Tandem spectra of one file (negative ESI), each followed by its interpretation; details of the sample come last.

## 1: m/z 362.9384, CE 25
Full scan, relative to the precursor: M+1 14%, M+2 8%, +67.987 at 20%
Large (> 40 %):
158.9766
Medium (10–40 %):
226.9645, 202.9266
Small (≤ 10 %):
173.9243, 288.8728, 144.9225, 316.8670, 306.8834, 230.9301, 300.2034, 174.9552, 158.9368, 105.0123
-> Reads as inorganic or metal-containing ion. RT = 845 s

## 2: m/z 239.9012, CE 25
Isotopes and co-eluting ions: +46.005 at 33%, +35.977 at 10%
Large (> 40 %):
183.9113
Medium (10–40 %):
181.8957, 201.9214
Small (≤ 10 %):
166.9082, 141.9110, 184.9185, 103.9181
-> Reads as inorganic or metal-containing ion. RT = 845 s

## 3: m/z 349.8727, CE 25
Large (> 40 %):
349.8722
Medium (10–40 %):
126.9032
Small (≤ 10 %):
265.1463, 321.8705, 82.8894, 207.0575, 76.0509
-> Reads as inorganic or metal-containing ion. A better scan would help confirm this. RT = 846 s

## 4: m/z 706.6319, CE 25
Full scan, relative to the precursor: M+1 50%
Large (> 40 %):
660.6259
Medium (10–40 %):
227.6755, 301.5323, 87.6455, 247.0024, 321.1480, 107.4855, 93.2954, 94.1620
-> Ion formula C44H84NO5-; adduct and structure open. RT = 846 s

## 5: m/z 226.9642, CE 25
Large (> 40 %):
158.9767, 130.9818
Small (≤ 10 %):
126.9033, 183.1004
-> Reads as inorganic or metal-containing ion. The spectrum may be mixed. RT = 847 s

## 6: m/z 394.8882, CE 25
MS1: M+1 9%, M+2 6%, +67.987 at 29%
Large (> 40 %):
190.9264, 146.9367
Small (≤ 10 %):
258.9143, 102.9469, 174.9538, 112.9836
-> Reads as inorganic or metal-containing ion. RT = 848 s

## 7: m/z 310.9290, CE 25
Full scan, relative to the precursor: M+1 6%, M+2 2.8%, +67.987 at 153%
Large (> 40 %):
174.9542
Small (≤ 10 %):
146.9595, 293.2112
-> Reads as inorganic or metal-containing ion. RT = 848 s

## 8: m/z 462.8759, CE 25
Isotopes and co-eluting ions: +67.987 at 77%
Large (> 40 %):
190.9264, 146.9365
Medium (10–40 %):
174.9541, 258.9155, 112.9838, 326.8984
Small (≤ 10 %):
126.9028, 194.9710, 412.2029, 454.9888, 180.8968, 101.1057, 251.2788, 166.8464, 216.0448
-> Reads as inorganic or metal-containing ion. RT = 850 s

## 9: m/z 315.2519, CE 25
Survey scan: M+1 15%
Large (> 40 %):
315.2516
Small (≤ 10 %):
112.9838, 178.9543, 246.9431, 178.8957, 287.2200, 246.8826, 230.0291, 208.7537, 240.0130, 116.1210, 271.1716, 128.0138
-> Best ion formula, uncertain: C18H35O4-. This ion alone may not settle the call. RT = 853 s

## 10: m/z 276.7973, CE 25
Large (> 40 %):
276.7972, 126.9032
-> Reads as inorganic or metal-containing ion. RT = 853 s

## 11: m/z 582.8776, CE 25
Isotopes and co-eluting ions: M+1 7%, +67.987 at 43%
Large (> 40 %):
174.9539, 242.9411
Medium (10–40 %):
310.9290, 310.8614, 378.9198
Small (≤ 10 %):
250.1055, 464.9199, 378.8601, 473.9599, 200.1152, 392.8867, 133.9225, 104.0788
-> Reads as inorganic or metal-containing ion. RT = 854 s

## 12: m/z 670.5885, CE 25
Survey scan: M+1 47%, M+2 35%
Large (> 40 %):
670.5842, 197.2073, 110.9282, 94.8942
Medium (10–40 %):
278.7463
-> Reads as inorganic or metal-containing ion. RT = 858 s

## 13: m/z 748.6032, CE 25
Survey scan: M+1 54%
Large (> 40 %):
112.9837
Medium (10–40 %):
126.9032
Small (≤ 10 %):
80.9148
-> Ion formula C43H83NNaO7-; adduct and structure open. This ion alone may not settle the call. Some main peaks are unassigned, so the spectrum may be mixed. RT = 859 s

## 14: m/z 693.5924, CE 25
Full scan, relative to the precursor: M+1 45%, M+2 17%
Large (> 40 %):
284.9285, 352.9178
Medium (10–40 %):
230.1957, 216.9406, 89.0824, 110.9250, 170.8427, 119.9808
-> Reads as inorganic or metal-containing ion. RT = 860 s

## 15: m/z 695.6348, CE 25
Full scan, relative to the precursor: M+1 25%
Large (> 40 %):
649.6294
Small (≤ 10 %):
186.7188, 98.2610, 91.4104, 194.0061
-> Ion formula C43H84NO5-; adduct and structure open. What was isolated is the M+1 isotope of that ion. RT = 862 s

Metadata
Mass spectrometer: Thermo Q Exactive Plus Orbitrap
Run details: method: negative mode, reversed phase C18; run type: pooled QC; chromatography: Reversed phase; ACQUITY UPLC CSH C18 (100 x 2.1mm,1.7um); material: Liver
Title: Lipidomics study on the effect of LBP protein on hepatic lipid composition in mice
